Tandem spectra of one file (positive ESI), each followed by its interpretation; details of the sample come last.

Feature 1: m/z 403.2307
81.0696:2% / 89.0602:2% / 93.0704:2% / 95.0496:2% / 95.0859:3% "C7H11+" / 99.0444:3% "C5H7O2+" / 105.0704:2% / 107.0858:3% "C8H11+" / 109.0651:2% / 109.1015:2% / 118.0501:7% / 119.0857:2% / 123.0806:2% / 125.0963:2% / 133.1012:2% / 145.1013:2% / 149.0960:2% / 300.2531:2% / 331.2088:63% "C15H32NaO6+" / 332.2124:13% / 343.2089:2% / 403.2303:100% "precursor"
Assignment: Likely formula C18H36O8 ([M+Na]+, ion C18H36NaO8+). tR 3.4 min.
Chance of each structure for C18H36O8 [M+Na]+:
CCC(C)COCCOCCOCCOCCOCCOCCC(=O)O 30%
CCCCCOCCOCCOCCOCCOCCOCCC(=O)O 30%
something else 40%

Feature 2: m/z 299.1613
76.0399:35% / 81.0705:23% "C6H9+" / 83.0861:48% "C6H11+" / 85.0653:14% "C5H9O+" / 93.0704:16% "C7H9+" / 95.0860:31% "C7H11+" / 98.9846:18% / 99.0445:31% "C5H7O2+" / 99.0808:16% "C6H11O+" / 101.0965:55% "C6H13O+" / 107.0495:30% "C7H7O+" / 107.0859:19% "C8H11+" / 109.1015:23% "C8H13+" / 111.0444:15% "C6H7O2+" / 121.1014:16% "C9H13+" / 123.1170:15% "C9H15+" / 125.0963:16% "C8H13O+" / 133.1013:16% / 143.0104:16% "C7H4NaO2+" / 189.1638:18% "C14H21+" / 199.0729:100% "C11H12NaO2+" / 243.1953:29%
Assignment: Ion formula probably C17H24NaO3+. Another ion of the same compound would help confirm this. tR 3.4 min.

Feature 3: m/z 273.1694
76.0399:36% / 79.0548:12% "C6H7+" / 81.0705:23% "C6H9+" / 83.0861:16% "C6H11+" / 93.0704:25% "C7H9+" / 95.0860:22% "C7H11+" / 97.0652:27% "C6H9O+" / 107.0859:30% "C8H11+" / 109.1015:12% "C8H13+" / 111.0807:11% "C7H11O+" / 121.1014:14% "C9H13+" / 135.1169:100% "C10H15+" / 136.1201:13% / 145.1012:13% "C11H13+" / 153.1274:63% "C10H17O+" / 163.1117:13% "C11H15O+" / 163.1480:10% "C12H19+" / 214.1801:12% / 217.1432:83% "C11H21O4+" / 218.1467:12% / 256.1902:20% / 273.1690:84% "precursor"
Assignment: Likely formula C14H24O5 ([M+H]+, ion C14H25O5+). This scan alone may not settle the call. tR 3.4 min.

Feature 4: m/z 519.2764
81.0705:1% "C6H9+" / 85.0410:1% / 87.0446:2% "C4H7O2+" / 89.0602:5% "C4H9O2+" / 93.0704:2% "C7H9+" / 95.0496:1% "C6H7O+" / 95.0870:1% / 105.0703:1% "C8H9+" / 107.0859:2% "C8H11+" / 109.0652:1% "C7H9O+" / 109.1014:1% "C8H13+" / 119.0858:2% "C9H11+" / 121.1015:1% "C9H13+" / 125.0963:2% "C8H13O+" / 133.0861:3% / 133.1011:1% / 135.0805:1% "C9H11O+" / 145.1010:1% "C11H13+" / 149.0982:2% / 227.1310:1% / 331.1729:1% "C14H28NaO7+" / 519.2774:100% "precursor"
Assignment: Likely formula C23H44O11 ([M+Na]+, ion C23H44NaO11+). Another ion of the same compound would help confirm this. tR 3.4 min.

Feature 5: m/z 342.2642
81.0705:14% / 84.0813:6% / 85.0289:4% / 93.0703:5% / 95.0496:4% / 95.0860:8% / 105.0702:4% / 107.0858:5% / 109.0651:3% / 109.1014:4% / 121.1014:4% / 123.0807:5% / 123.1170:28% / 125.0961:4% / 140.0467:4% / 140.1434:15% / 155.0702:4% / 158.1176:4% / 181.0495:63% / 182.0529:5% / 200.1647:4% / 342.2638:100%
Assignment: Low-mass fragments fit 140.1434 C9H18N+, 123.1170 C9H15+, 121.1014 C9H13+, 109.1014 C8H13+, 109.0651 C7H9O+, 107.0858 C8H11+, 105.0702 C8H9+, 95.0860 C7H11+, 95.0496 C6H7O+, 93.0703 C7H9+, 85.0289 C4H5O2+, 84.0813 C5H10N+, 81.0705 C6H9+. Formula: undetermined. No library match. tR 3.4 min.

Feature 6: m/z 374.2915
81.0705:30% "C6H9+" / 93.0704:31% "C7H9+" / 95.0497:41% "C6H7O+" / 95.0861:31% "C7H11+" / 99.0445:35% "C5H7O2+" / 105.0703:31% "C8H9+" / 107.0859:52% "C8H11+" / 109.0651:27% "C7H9O+" / 109.1016:30% "C8H13+" / 111.0444:27% "C6H7O2+" / 119.0858:28% "C9H11+" / 123.0807:29% / 125.0963:58% "C8H13O+" / 127.1120:27% "C8H15O+" / 135.0823:26% / 149.0982:29% / 153.0911:28% "C9H13O2+" / 155.1066:34% "C9H15O2+" / 193.1588:55% "C13H21O+" / 211.1691:87% "C13H23O2+" / 293.2108:69% "C18H29O3+" / 311.2216:100% "C18H31O4+"
Assignment: Ion formula probably C20H40NO5+. This scan alone may not settle the call. tR 3.5 min.

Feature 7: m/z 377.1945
81.0704:8% "C6H9+" / 93.0703:7% "C7H9+" / 95.0496:7% "C6H7O+" / 95.0860:6% "C7H11+" / 99.0445:7% "C5H7O2+" / 105.0702:5% "C8H9+" / 107.0495:7% "C7H7O+" / 107.0859:8% "C8H11+" / 109.0652:7% "C7H9O+" / 109.1014:8% "C8H13+" / 119.0857:6% "C9H11+" / 123.0807:5% / 125.0962:8% "C8H13O+" / 133.1013:7% / 135.0805:99% "C9H11O+" / 136.0838:11% / 145.1012:6% "C11H13+" / 147.1168:5% "C11H15+" / 149.0960:5% "C10H13O+" / 209.1171:100% "C12H17O3+" / 210.1206:16% / 377.1941:13% "precursor"
Assignment: [M+H]+ of C21H28O6; best candidate, uncertain: Bisphenol A bis(2,3-dihydroxypropyl) ether, CC(C)(c1ccc(OCC(O)CO)cc1)c1ccc(OCC(O)CO)cc1. Class: Benzene and substituted derivatives. tR 3.5 min.
Chance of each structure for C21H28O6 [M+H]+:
Bisphenol A bis(2,3-dihydroxypropyl) ether, CC(C)(c1ccc(OCC(O)CO)cc1)c1ccc(OCC(O)CO)cc1 53%
CC(C)(c1ccccc1OCC(O)CO)c1ccccc1OCC(O)CO 4%
something else 43%

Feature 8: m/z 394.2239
81.0705:5% "C6H9+" / 89.0603:7% / 93.0704:6% "C7H9+" / 95.0497:4% "C6H7O+" / 95.0860:4% "C7H11+" / 97.0652:3% / 99.0445:5% "C5H7O2+" / 107.0858:4% "C8H11+" / 109.0650:3% / 109.1016:3% / 119.0858:3% / 121.1014:6% "C9H13+" / 123.0807:3% / 125.0962:5% "C8H13O+" / 135.0805:49% "C9H11O+" / 136.0839:5% / 139.1117:7% "C9H15O+" / 145.1012:3% / 183.1379:16% "C11H19O2+" / 209.1172:100% "C12H17O3+" / 210.1206:15% / 394.2274:5% "precursor"
Assignment: [M+NH4]+ of C21H28O6; best candidate, uncertain: Bisphenol A bis(2,3-dihydroxypropyl) ether, CC(C)(c1ccc(OCC(O)CO)cc1)c1ccc(OCC(O)CO)cc1. Class: Benzene and substituted derivatives. tR 3.5 min.
Chance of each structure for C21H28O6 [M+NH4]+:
Bisphenol A bis(2,3-dihydroxypropyl) ether, CC(C)(c1ccc(OCC(O)CO)cc1)c1ccc(OCC(O)CO)cc1 61%
CC(C)(c1ccccc1OCC(O)CO)c1ccccc1OCC(O)CO 5%
something else 34%

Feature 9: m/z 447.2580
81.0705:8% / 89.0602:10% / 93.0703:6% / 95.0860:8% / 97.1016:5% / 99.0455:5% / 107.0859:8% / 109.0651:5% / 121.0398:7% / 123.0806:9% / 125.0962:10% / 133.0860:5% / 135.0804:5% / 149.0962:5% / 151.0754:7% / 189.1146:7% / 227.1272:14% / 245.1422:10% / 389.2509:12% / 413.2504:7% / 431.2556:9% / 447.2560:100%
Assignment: Low-mass fragments fit 109.0651 C7H9O+, 107.0859 C8H11+, 97.1016 C7H13+, 95.0860 C7H11+, 93.0703 C7H9+, 89.0602 C4H9O2+, 81.0705 C6H9+. Possible markers: 89.0602 (polyethylene glycol unit). Formula: undetermined. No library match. tR 3.5 min.

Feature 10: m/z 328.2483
76.0399:100% "C2H6NO2+" / 81.0705:38% "C6H9+" / 93.0703:16% "C7H9+" / 95.0860:39% "C7H11+" / 97.0652:11% "C6H9O+" / 105.0702:12% "C8H9+" / 107.0858:21% "C8H11+" / 109.1015:22% "C8H13+" / 119.0856:15% "C9H11+" / 121.1014:21% "C9H13+" / 123.0806:14% / 123.1170:23% "C9H15+" / 133.1013:15% / 135.1168:18% "C10H15+" / 143.0959:13% / 147.1168:13% "C11H15+" / 202.1072:18% "C9H16NO4+" / 209.1203:39% / 217.1948:17% "C16H25+" / 235.2055:21% "C16H27O+" / 295.1900:25% / 310.2375:33% "C18H32NO3+"
Assignment: Probably FA 16:1;O amide of glycine, C18H33NO4, as [M+H]+. tR 3.5 min.

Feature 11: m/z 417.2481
81.0705:4% "C6H9+" / 83.0861:3% "C6H11+" / 89.0602:4% "C4H9O2+" / 93.0704:4% "C7H9+" / 95.0859:3% "C7H11+" / 99.0445:9% "C5H7O2+" / 105.0702:3% "C8H9+" / 107.0858:4% "C8H11+" / 109.0651:3% "C7H9O+" / 109.1015:3% "C8H13+" / 111.0820:4% / 119.0858:3% "C9H11+" / 123.0806:5% / 125.0962:3% "C8H13O+" / 131.0492:3% "C9H7O+" / 135.0806:3% "C9H11O+" / 139.0753:3% "C8H11O2+" / 167.0702:23% "C9H11O3+" / 173.0596:5% "C11H9O2+" / 181.0495:14% "C9H9O4+" / 191.0702:14% "C11H11O3+" / 417.2474:100% "precursor"
Assignment: Ion formula probably C19H38NaO8+. Another ion of the same compound would help confirm this. tR 3.5 min.

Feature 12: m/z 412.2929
81.0705:26% "C6H9+" / 89.0602:47% "C4H9O2+" / 93.0704:22% "C7H9+" / 95.0496:16% "C6H7O+" / 95.0860:21% "C7H11+" / 97.0652:19% "C6H9O+" / 99.0456:20% / 101.0601:18% "C5H9O2+" / 107.0859:21% "C8H11+" / 109.0651:14% "C7H9O+" / 109.1015:14% "C8H13+" / 119.0871:14% / 121.1013:29% "C9H13+" / 123.0808:14% / 125.0962:18% "C8H13O+" / 133.0861:25% / 139.1118:46% "C9H15O+" / 149.0961:15% "C10H13O+" / 183.1379:100% "C11H19O2+" / 184.1418:15% / 201.1514:17% "C14H19N+•" / 377.2547:31% "C19H37O7+"
Assignment: Likely formula C19H38O8 ([M+NH4]+, ion C19H42NO8+). tR 3.5 min.

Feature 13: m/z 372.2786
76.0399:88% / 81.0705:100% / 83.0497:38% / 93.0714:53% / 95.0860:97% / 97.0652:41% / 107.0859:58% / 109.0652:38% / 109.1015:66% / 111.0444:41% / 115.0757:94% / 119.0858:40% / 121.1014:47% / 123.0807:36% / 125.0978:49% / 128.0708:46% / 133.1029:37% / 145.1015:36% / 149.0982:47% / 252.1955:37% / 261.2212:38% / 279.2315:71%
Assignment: Low-mass fragments fit 145.1015 C11H13+, 128.0708 C6H10NO2+, 121.1014 C9H13+, 119.0858 C9H11+, 115.0757 C6H11O2+, 111.0444 C6H7O2+, 109.1015 C8H13+, 109.0652 C7H9O+, 107.0859 C8H11+, 97.0652 C6H9O+, 95.0860 C7H11+, 83.0497 C5H7O+, 81.0705 C6H9+, 76.0399 C2H6NO2+. Formula: undetermined. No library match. tR 3.5 min.

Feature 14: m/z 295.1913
81.0705:37% "C6H9+" / 93.0704:38% "C7H9+" / 95.0860:41% "C7H11+" / 97.0652:23% "C6H9O+" / 99.0445:22% "C5H7O2+" / 107.0859:35% "C8H11+" / 109.0650:25% "C7H9O+" / 109.1015:23% "C8H13+" / 119.0857:23% "C9H11+" / 121.0398:84% / 121.1013:36% "C9H13+" / 123.0805:24% / 125.0599:25% "C7H9O2+" / 125.0961:32% "C8H13O+" / 127.1118:22% "C8H15O+" / 133.1013:23% / 135.1186:22% / 145.1012:25% "C11H13+" / 163.1115:24% "C11H15O+" / 191.1067:25% "C12H15O2+" / 209.1171:85% "C12H17O3+" / 277.1545:100%
Assignment: Composition C17H27O4+; not identified further. tR 3.6 min.

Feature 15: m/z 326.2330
76.0399:100% / 81.0705:77% "C6H9+" / 93.0703:60% "C7H9+" / 95.0860:76% "C7H11+" / 97.0652:37% "C6H9O+" / 99.0809:31% "C6H11O+" / 105.0701:29% "C8H9+" / 107.0859:72% "C8H11+" / 109.0651:32% "C7H9O+" / 109.1014:56% "C8H13+" / 119.0857:39% "C9H11+" / 121.1014:53% "C9H13+" / 123.0806:35% / 123.1171:33% "C9H15+" / 125.0962:32% "C8H13O+" / 133.1012:34% / 135.1185:46% / 145.1012:34% "C11H13+" / 147.1167:34% "C11H15+" / 163.1116:61% "C11H15O+" / 249.1848:35% "C16H25O2+" / 251.2004:39% "C16H27O2+"
Assignment: Ion formula probably C18H32NO4+. Another ion of the same compound would help confirm this. tR 3.6 min.

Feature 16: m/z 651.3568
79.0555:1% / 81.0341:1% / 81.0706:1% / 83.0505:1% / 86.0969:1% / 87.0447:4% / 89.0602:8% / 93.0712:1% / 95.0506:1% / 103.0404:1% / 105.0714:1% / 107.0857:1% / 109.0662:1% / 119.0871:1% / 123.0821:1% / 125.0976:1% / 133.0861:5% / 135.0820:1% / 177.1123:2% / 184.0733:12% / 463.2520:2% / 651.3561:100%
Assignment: Low-mass fragments fit 107.0857 C8H11+, 89.0602 C4H9O2+, 87.0447 C4H7O2+, 86.0969 C5H12N+, 81.0706 C6H9+, 81.0341 C5H5O+. Possible markers: 89.0602 (polyethylene glycol unit). Formula: undetermined. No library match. tR 3.6 min.

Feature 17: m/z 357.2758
81.0692:4% / 93.0691:2% / 95.0847:3% / 99.0431:2% / 105.0690:2% / 107.0858:3% / 109.0651:3% / 109.1002:2% / 112.0760:13% "C6H10NO+" / 125.0962:2% / 133.1012:2% / 137.0598:3% / 137.1324:4% "C10H17+" / 169.1587:4% "C11H21O+" / 177.0883:5% "C6H13N2O4+" / 182.1537:2% / 197.1528:5% / 207.0992:2% / 225.1599:7% "C12H21N2O2+" / 254.2113:100% "C15H28NO2+" / 255.2145:20% / 313.1983:3%
Assignment: Ion formula probably C19H37N2O4+. tR 3.6 min.
Chance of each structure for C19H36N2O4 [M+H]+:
CCCCCCCC(=O)CCCC(=O)NCCC[N+](C)(C)CC(=O)[O-] (in silico) 11%
something else 89%

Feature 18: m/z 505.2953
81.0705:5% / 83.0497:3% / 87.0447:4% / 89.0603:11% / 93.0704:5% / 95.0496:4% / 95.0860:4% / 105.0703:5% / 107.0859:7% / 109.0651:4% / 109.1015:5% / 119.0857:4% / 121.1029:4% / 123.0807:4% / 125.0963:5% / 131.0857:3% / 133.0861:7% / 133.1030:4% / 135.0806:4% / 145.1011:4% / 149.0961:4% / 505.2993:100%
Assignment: Low-mass fragments fit 145.1011 C11H13+, 131.0857 C10H11+, 125.0963 C8H13O+, 119.0857 C9H11+, 109.1015 C8H13+, 109.0651 C7H9O+, 107.0859 C8H11+, 105.0703 C8H9+, 95.0860 C7H11+, 95.0496 C6H7O+, 93.0704 C7H9+, 89.0603 C4H9O2+, 87.0447 C4H7O2+, 83.0497 C5H7O+, 81.0705 C6H9+. Possible markers: 89.0603 (polyethylene glycol unit). Formula: undetermined. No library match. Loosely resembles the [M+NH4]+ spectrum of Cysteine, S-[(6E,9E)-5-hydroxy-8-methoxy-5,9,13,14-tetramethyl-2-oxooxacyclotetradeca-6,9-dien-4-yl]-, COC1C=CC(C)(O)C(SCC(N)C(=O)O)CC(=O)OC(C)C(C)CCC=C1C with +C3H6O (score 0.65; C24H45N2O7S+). tR 3.6 min.

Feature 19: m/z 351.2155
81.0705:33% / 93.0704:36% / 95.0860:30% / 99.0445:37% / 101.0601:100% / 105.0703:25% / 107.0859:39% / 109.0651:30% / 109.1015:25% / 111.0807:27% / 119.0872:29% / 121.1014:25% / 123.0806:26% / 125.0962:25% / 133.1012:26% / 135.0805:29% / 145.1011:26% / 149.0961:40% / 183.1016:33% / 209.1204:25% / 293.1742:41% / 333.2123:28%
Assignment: Low-mass fragments fit 145.1011 C11H13+, 121.1014 C9H13+, 111.0807 C7H11O+, 109.1015 C8H13+, 109.0651 C7H9O+, 107.0859 C8H11+, 105.0703 C8H9+, 101.0601 C5H9O2+, 99.0445 C5H7O2+, 95.0860 C7H11+, 93.0704 C7H9+, 81.0705 C6H9+. Ranked ion formulas (unconfirmed): C20H31O5+, score 0.37. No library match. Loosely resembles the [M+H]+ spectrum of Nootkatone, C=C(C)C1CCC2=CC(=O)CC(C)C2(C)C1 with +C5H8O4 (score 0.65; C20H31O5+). tR 3.6 min.

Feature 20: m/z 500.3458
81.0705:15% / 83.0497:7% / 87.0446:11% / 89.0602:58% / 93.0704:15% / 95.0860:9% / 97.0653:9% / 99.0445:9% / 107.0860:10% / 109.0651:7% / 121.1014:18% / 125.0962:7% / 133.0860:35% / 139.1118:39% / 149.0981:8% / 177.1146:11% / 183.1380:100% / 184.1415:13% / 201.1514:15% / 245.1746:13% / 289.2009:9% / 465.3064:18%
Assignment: Low-mass fragments fit 121.1014 C9H13+, 109.0651 C7H9O+, 107.0860 C8H11+, 99.0445 C5H7O2+, 97.0653 C6H9O+, 95.0860 C7H11+, 93.0704 C7H9+, 89.0602 C4H9O2+, 87.0446 C4H7O2+, 83.0497 C5H7O+, 81.0705 C6H9+. Possible markers: 89.0602 (polyethylene glycol unit). Formula: undetermined. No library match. tR 3.6 min.

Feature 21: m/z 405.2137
81.0705:20% "C6H9+" / 83.0861:54% "C6H11+" / 93.0704:21% "C7H9+" / 95.0860:20% "C7H11+" / 97.0652:18% "C6H9O+" / 97.1016:31% "C7H13+" / 107.0859:25% "C8H11+" / 111.0808:38% "C7H11O+" / 125.0600:19% "C7H9O2+" / 125.0962:51% "C8H13O+" / 143.0703:56% "C7H11O3+" / 157.0881:19% / 175.0967:50% "C8H15O4+" / 189.1121:44% "C9H17O4+" / 199.0963:28% "C10H15O4+" / 213.1120:100% "C11H17O4+" / 217.1067:33% "C10H17O5+" / 227.1275:92% "C12H19O4+" / 231.1263:36% / 245.1381:36% "C12H21O5+" / 387.2008:79% "C19H31O8+" / 388.2056:21%
Assignment: Ion formula probably C19H33O9+. tR 3.6 min.

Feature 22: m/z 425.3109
99.0809:7% "C6H11O+" / 101.0965:4% / 115.0756:12% "C6H11O2+" / 117.0913:100% "C6H13O2+" / 118.0946:8% / 157.1224:3% / 175.1329:34% "C9H19O3+" / 176.1363:4% / 233.1745:7% "C12H25O4+"
Assignment: [M+H]+ of C21H44O8; best candidate, uncertain: PPG (7), CC(O)COC(C)COC(C)COC(C)COC(C)COC(C)COC(C)CO. tR 3.6 min.
Chance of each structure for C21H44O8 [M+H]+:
PPG (7), CC(O)COC(C)COC(C)COC(C)COC(C)COC(C)COC(C)CO 69%
CC(O)COCC(C)OCC(C)OCC(C)OCC(C)OCC(C)OCC(C)O 7%
OCCCOCCCOCCCOCCCOCCCOCCCOCCCO 6%
something else 18%

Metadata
Organism or sample type: Homo sapiens
MS platform: Q Exactive
Study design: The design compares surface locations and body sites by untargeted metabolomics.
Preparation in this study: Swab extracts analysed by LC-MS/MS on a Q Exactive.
Material: skin swab
Study: MS Human habitat Group 3
Repository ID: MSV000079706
